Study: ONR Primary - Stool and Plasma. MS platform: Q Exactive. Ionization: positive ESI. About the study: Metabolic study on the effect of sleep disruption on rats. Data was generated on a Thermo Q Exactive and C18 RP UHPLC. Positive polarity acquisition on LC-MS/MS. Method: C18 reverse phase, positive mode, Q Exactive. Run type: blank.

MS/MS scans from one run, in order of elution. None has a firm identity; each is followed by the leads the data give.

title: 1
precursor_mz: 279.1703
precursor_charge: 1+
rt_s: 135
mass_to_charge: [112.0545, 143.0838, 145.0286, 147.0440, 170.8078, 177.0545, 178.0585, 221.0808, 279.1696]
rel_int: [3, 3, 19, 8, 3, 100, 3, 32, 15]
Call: Tentatively Feruloylcadaverine, COc1cc(C=CC(=O)NCCCCCN)ccc1O (C15H22N2O3, [M+H]+). Class: Cinnamic acids and derivatives.
Possible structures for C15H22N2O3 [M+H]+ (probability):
  67% Feruloylcadaverine, COc1cc(C=CC(=O)NCCCCCN)ccc1O
  33% not listed
Peak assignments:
  145.0286: C9H5O2+
  147.0440: C9H7O2+
  177.0545: C10H9O3+
  279.1696: C15H23N2O3+ precursor

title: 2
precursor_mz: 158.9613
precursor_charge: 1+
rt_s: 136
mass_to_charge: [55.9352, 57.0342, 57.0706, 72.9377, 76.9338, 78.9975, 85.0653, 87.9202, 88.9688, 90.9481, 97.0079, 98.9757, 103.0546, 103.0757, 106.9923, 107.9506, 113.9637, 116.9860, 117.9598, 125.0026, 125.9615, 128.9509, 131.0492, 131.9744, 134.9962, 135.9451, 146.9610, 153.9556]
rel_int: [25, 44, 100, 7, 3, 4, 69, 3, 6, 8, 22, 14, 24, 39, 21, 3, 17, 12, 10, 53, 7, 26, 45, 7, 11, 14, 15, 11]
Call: Likely inorganic or metal-containing ion. This scan alone may not settle the call.

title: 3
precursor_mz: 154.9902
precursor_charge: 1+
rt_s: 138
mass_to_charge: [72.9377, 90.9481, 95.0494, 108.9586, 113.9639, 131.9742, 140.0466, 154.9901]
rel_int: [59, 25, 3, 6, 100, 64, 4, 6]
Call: Likely inorganic or metal-containing ion.

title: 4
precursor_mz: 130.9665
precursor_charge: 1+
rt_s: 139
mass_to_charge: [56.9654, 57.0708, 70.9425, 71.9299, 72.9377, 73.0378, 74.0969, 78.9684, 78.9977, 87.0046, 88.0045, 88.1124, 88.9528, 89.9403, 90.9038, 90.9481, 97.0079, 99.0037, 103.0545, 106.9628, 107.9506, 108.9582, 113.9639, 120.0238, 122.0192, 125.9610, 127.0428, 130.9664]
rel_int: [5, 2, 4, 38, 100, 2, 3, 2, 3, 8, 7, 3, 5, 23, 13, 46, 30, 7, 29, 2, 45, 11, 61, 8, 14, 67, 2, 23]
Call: Reads as iron adduct ion (FeC2H5NO2+).

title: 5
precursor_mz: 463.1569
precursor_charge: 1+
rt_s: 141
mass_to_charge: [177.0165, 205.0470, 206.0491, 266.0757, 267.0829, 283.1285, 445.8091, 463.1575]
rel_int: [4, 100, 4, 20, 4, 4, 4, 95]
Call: Tentatively COc1cc(C(O)C(CO)Oc2c(OC)cc(C(O)C(O)CO)cc2OC)ccc1O (C21H28O10, [M+Na]+).
Possible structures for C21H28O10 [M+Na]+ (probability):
  59% COc1cc(C(O)C(CO)Oc2c(OC)cc(C(O)C(O)CO)cc2OC)ccc1O
  41% not listed
Peak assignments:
  205.0470: C9H10NaO4+
  266.0757: C11H15NaO6+•
  463.1575: C21H28NaO10+ precursor

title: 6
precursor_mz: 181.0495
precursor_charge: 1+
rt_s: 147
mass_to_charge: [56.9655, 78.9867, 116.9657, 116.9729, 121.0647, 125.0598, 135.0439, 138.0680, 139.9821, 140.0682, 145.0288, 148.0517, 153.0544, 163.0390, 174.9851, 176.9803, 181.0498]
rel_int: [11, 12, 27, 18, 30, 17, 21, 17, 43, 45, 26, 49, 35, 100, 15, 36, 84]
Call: Ion C9H9O4+, likely [M+H]+ of C9H8O4; structure open.

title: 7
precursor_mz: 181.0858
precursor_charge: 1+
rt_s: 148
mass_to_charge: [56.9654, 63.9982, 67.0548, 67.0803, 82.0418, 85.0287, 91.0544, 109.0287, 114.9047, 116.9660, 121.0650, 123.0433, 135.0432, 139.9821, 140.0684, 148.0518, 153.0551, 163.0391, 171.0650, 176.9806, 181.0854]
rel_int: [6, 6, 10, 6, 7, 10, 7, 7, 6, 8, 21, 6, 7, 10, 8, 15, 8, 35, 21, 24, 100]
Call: Best ion formula, uncertain: C10H13O3+.

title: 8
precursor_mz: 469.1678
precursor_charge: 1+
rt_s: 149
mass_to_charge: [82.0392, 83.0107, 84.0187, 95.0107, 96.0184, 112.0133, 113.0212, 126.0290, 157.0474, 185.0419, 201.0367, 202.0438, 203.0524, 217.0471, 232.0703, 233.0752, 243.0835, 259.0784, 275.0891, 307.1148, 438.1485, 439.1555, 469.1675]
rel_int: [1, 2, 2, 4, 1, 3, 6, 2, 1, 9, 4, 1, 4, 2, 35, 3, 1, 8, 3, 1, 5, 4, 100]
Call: Tentatively COc1cc(C=CCO)cc(OC)c1OC(CO)COC1OC(CO)C(O)C(O)C1O or a related isomer (C20H30O11, [M+Na]+).
Possible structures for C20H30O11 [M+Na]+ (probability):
  52% COc1cc(C=CCO)cc(OC)c1OC(CO)COC1OC(CO)C(O)C(O)C1O
  48% not listed
Peak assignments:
  83.0107: C2H4NaO2+
  95.0107: C3H4NaO2+
  113.0212: C3H6NaO3+
  185.0419: C6H10NaO5+
  201.0367: C6H10NaO6+
  203.0524: C6H12NaO6+
  217.0471: C10H10NaO4+
  232.0703: C11H13NaO4+•
  259.0784: C9H16NaO7+
  275.0891: C13H16NaO5+
  469.1675: C20H30NaO11+ precursor
